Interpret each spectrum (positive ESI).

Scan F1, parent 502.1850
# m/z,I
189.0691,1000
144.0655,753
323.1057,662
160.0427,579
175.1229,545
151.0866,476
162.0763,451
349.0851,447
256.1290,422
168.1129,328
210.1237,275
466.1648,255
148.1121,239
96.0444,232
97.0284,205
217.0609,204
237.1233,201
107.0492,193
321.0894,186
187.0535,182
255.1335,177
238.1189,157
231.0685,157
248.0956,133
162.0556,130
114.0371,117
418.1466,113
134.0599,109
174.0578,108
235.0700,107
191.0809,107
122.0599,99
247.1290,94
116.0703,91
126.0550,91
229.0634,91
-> Precursor loses 2 H2O to 466.1648. Small ions: 168.1129 C8H14N3O+, 151.0866 C8H11N2O+, 148.1121 C10H14N+, 144.0655 C6H10NO3+, 126.0550 C6H8NO2+, 116.0703 C5H10NO2+, 107.0492 C7H7O+, 97.0284 C5H5O2+, 96.0444 C5H6NO+. Tentative formulas, best first: C21H32N3O9S+ 0.15. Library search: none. It comes off at 0.7 min.

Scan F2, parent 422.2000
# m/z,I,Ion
85.0285,1000,C4H5O2+
246.1698,364,C12H24NO4+ loss of C6H8O6
422.2015,350,precursor
188.0705,345,C11H10NO2+
187.0963,201,C9H15O4+
179.0816,192,
122.0598,180,C7H8NO+
213.1232,158,
74.0603,158,C3H8NO+
70.0654,151,C4H8N+
114.0008,118,
114.0661,117,
205.0972,80,
60.0812,67,C3H10N+
233.0391,63,
146.0603,57,C9H8NO+
116.0703,54,C5H10NO2+
235.0831,50,
75.0556,45,
113.0231,41,C5H5O3+
61.0400,26,
181.0609,25,
181.0962,25,
228.0807,25,
214.1275,23,
69.0338,22,
209.0927,22,
84.0811,22,
86.0966,21,
135.0555,21,
225.1120,21,
97.0284,21,
292.1289,20,
-> Tentative composition C18H32NO10+. (p = 0.56). It comes off at 0.9 min.

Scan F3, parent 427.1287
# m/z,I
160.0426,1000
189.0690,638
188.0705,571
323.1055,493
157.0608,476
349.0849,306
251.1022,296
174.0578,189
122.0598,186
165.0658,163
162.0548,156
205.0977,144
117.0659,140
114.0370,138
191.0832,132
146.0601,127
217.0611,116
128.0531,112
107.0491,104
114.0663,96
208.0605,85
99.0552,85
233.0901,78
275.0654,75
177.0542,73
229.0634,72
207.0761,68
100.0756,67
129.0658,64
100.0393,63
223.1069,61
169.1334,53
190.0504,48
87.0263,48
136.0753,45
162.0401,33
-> Small ions: 157.0608 C6H9N2O3+, 129.0658 C5H9N2O2+, 117.0659 C4H9N2O2+, 100.0393 C4H6NO2+, 99.0552 C4H7N2O+. Tentative formulas, best first: C17H23N4O7S+ 0.11; C15H28N2O8PS+ 0.09. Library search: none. It comes off at 0.8 min.

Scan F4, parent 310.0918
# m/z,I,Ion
134.0600,1000,C8H8NO+ loss of C6H8O6
207.1130,148,
149.0710,111,
120.0806,110,C8H10N+ loss of C6H6O7
130.0500,103,C5H8NO3+ loss of C9H8O4
85.0285,94,C4H5O2+
114.0661,75,
137.0598,75,C8H9O2+ loss of C6H7NO5
141.0178,67,C6H5O4+ loss of C8H11NO3
84.0807,55,C5H10N+
135.0635,53,
158.0599,51,C10H8NO+ loss of C4H8O6
167.0818,50,
147.0914,43,
176.0711,42,C10H10NO2+ loss of C4H6O5
136.0758,40,
107.0491,35,
162.1127,34,
146.0603,33,
110.0714,31,
81.0699,27,
73.0287,27,
251.1389,26,
159.0287,26,
60.0448,26,
84.0445,25,
199.0630,25,
161.0633,23,
113.0234,23,
60.0812,23,
122.0714,22,
131.0340,22,
132.0445,22,
100.0757,21,
251.1032,21,
-> [M+H]+ of C14H15NO7; a weak lead is Indoxyl-beta-glucuronide, O=C(O)C1OC(Oc2c[nH]c3ccccc23)C(O)C(O)C1O or something close to it. Class: Organooxygen compounds. (p = 0.55). It comes off at 0.8 min.
Ranked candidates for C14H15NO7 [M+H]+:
  Indoxyl-beta-glucuronide, O=C(O)C1OC(Oc2c[nH]c3ccccc23)C(O)C(O)C1O: 23%
  O=C(Oc1c[nH]c2ccccc12)C1OC(O)(CO)C(O)C1O: 5%
  not listed: 72%

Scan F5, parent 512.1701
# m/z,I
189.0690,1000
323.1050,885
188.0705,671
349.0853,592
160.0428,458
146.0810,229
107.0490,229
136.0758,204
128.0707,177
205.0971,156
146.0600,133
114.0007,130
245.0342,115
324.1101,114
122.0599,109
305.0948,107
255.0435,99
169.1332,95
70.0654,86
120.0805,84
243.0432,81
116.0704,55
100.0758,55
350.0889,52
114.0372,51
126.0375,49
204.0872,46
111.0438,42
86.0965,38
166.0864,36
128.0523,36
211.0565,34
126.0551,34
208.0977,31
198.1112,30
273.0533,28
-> Small ions: 146.0810 C6H12NO3+, 136.0758 C8H10NO+, 128.0707 C6H10NO2+, 120.0805 C8H10N+, 116.0704 C5H10NO2+, 100.0758 C5H10NO+, 70.0654 C4H8N+. No confident formula. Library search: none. It comes off at 0.9 min.

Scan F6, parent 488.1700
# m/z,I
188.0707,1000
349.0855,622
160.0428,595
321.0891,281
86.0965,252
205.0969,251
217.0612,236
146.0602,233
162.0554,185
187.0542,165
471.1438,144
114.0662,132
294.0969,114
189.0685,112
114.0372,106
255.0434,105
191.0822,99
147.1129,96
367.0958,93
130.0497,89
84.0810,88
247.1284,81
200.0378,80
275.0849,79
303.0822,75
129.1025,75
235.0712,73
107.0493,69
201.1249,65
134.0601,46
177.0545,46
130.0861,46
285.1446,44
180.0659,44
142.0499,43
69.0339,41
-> Precursor loses NH3 to 471.1438. Tentative formulas, best first: C20H30N3O9S+ 0.59. Under C20H30N3O9S+: fragment formulas: 471.1438 C20H27N2O9S+, 367.0958 C16H19N2O6S+, 321.0891 C15H17N2O4S+, 303.0822 C11H15N2O8+, 294.0969 C14H16NO6+, 285.1446 C13H21N2O5+, 275.0849 C14H15N2O2S+, 247.1284 C10H19N2O5+, 235.0712 C11H11N2O4+, 217.0612 C11H9N2O3+, 205.0969 C11H13N2O2+, 200.0378 C8H10NO3S+, 191.0822 C10H11N2O2+, 189.0685 C7H13N2O2S+, 188.0707 C11H10NO2+, 180.0659 C9H10NO3+, 177.0545 C10H9O3+, 162.0554 C9H8NO2+, 160.0428 C6H10NO2S+, 147.1129 C6H15N2O2+, 146.0602 C9H8NO+, 142.0499 C6H8NO3+, 134.0601 C8H8NO+, 130.0861 C6H12NO2+, 130.0497 C5H8NO3+, 129.1025 C6H13N2O+, 114.0662 C4H8N3O+, 114.0372 C5H8NS+, 107.0493 C7H7O+, 86.0965 C5H12N+, 84.0810 C5H10N+, 69.0339 C4H5O+. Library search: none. It comes off at 0.8 min.

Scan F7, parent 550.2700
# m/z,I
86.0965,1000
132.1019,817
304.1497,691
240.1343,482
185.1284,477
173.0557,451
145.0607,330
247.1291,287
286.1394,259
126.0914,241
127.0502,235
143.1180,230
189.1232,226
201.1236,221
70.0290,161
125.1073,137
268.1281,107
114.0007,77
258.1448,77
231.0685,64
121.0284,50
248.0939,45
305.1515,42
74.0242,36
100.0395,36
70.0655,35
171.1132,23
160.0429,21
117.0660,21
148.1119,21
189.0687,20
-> Small ions: 173.0557 C6H9N2O4+, 145.0607 C5H9N2O3+, 143.1180 C7H15N2O+, 132.1019 C6H14NO2+, 127.0502 C5H7N2O2+, 126.0914 C7H12NO+, 125.1073 C7H13N2+, 86.0965 C5H12N+, 70.0290 C3H4NO+. No confident formula. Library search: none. It comes off at 0.7 min.

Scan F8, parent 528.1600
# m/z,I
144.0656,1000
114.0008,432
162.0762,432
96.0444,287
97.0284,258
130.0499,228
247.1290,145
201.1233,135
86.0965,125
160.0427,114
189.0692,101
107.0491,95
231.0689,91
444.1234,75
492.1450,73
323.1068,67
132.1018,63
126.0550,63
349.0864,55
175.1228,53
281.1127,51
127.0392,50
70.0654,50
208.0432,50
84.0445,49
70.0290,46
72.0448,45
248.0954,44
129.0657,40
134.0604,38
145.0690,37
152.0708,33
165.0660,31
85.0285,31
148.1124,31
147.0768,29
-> Small ions: 144.0656 C6H10NO3+, 130.0499 C5H8NO3+, 127.0392 C6H7O3+, 126.0550 C6H8NO2+, 97.0284 C5H5O2+, 86.0965 C5H12N+, 70.0654 C4H8N+. No confident formula. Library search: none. It comes off at 0.7 min.

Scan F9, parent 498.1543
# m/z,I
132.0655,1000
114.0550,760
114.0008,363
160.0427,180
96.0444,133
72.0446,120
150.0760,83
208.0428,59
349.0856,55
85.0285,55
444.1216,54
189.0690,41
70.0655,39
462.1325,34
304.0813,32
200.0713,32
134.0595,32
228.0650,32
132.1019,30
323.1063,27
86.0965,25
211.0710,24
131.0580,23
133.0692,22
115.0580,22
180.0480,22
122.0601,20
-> Small ions: 132.0655 C5H10NO3+, 114.0550 C5H8NO2+, 96.0444 C5H6NO+, 85.0285 C4H5O2+, 72.0446 C3H6NO+. Tentative formulas, best first: C21H28N3O9S+ 0.11. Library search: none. It comes off at 0.7 min.

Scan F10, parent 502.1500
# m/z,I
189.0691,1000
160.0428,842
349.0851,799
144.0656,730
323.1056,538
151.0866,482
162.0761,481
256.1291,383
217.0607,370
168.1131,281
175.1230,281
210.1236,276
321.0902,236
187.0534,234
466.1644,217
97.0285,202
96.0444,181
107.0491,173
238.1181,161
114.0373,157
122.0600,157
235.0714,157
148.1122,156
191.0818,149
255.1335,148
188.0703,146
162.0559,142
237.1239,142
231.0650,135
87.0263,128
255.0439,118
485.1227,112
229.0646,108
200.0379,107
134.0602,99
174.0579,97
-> Precursor loses NH3 to 485.1227. Small ions: 151.0866 C8H11N2O+, 148.1122 C10H14N+, 144.0656 C6H10NO3+, 122.0600 C7H8NO+, 97.0285 C5H5O2+. Tentative formulas, best first: C20H28N3O10S+ 0.16. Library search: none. It comes off at 0.8 min.

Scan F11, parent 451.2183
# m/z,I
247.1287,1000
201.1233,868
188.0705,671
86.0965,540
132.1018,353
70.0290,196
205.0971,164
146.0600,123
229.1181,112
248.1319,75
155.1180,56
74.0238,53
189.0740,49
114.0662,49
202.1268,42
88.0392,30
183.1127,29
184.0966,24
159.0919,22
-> Small ions: 155.1180 C8H15N2O+, 86.0965 C5H12N+, 74.0238 C2H4NO2+, 70.0290 C3H4NO+. Tentative formulas, best first: C21H31N4O7+ 0.22. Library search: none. It comes off at 0.8 min.

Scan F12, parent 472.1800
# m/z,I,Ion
189.0692,1000,C15H9+
323.1057,621,
132.0655,585,C5H10NO3+
160.0427,421,
114.0550,327,C5H8NO2+
174.0584,168,
229.0639,136,C17H9O+
122.0600,133,C7H8NO+
107.0491,132,C7H7O+
96.0444,130,C5H6NO+
128.0530,103,
191.0828,95,
114.0661,94,
418.1438,94,
436.1548,88,
210.0764,88,C10H12NO4+
349.0851,85,
324.1104,75,
72.0448,71,C3H6NO+
163.0865,62,
116.0340,61,C4H6NO3+
305.0972,60,
114.0375,59,
201.0506,56,
295.1154,53,
190.0716,52,
143.0637,47,
69.0450,47,
150.0758,45,C5H12NO4+
161.0457,44,
126.0371,43,
70.0655,42,C4H8N+
277.1009,41,
162.0547,40,
233.0919,35,
136.0758,32,
-> C21H30NO11+; most likely C21H29NO11 as [M+H]+. No structure assigned. A better scan would help confirm this. (p = 0.81). It comes off at 0.7 min.

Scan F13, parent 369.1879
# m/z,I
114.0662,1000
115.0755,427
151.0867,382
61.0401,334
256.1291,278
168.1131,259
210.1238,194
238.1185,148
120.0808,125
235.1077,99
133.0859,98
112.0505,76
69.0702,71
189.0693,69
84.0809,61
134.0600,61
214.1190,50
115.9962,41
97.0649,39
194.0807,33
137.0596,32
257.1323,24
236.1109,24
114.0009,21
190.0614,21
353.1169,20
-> Small ions: 151.0867 C8H11N2O+, 120.0808 C8H10N+, 115.0755 C6H11O2+, 84.0809 C5H10N+, 69.0702 C5H9+. Tentative formulas, best first: C15H25N6O5+ 0.16. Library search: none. It comes off at 0.8 min.

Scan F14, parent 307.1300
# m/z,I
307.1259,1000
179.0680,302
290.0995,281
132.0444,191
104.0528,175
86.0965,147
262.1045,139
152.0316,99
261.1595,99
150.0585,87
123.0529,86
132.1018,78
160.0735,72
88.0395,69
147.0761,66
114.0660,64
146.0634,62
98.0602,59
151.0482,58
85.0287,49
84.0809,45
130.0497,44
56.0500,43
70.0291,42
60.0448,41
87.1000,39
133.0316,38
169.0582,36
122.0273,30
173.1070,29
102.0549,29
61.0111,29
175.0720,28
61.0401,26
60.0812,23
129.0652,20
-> Small ions: 173.1070 C11H13N2+, 147.0761 C5H11N2O3+, 130.0497 C5H8NO3+, 129.0652 C5H9N2O2+, 114.0660 C4H8N3O+, 102.0549 C4H8NO2+, 98.0602 C5H8NO+, 88.0395 C3H6NO2+, 86.0965 C5H12N+, 85.0287 C4H5O2+, 84.0809 C5H10N+, 70.0291 C3H4NO+, 60.0812 C3H10N+, 60.0448 C2H6NO+, 56.0500 C3H6N+. No confident formula. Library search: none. It comes off at 0.8 min.

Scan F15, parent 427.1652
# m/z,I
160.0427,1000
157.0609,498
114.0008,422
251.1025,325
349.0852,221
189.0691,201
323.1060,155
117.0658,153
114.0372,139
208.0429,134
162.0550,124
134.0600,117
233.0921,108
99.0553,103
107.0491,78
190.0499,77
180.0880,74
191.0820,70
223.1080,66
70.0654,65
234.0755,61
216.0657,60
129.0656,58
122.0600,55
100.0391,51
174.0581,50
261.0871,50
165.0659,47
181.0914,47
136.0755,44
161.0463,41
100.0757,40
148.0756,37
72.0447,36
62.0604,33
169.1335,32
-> Small ions: 157.0609 C6H9N2O3+, 129.0656 C5H9N2O2+, 122.0600 C7H8NO+, 117.0658 C4H9N2O2+, 107.0491 C7H7O+, 100.0391 C4H6NO2+, 99.0553 C4H7N2O+, 70.0654 C4H8N+. No confident formula. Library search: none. It comes off at 0.7 min.

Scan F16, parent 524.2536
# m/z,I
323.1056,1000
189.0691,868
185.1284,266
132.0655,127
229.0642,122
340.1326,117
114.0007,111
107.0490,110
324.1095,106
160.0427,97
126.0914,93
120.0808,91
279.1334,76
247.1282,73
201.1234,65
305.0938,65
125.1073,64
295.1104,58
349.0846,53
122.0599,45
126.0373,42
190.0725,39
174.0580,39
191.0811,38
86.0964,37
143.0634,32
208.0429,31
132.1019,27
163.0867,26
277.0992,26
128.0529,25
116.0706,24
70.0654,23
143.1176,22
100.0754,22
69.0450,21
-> Small ions: 132.0655 C5H10NO3+, 126.0914 C7H12NO+, 125.1073 C7H13N2+, 120.0808 C8H10N+. No confident formula. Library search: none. It comes off at 0.7 min.

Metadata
Sample origin: Homo sapiens
Instrument: Q Exactive
Preparation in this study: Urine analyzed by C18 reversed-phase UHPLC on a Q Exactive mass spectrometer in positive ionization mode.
Material: urine
Method: C18 RP-UHPLC positive mode, Q Exactive
Clinical group: healthy
Title: SEED Grants - - Urine
MassIVE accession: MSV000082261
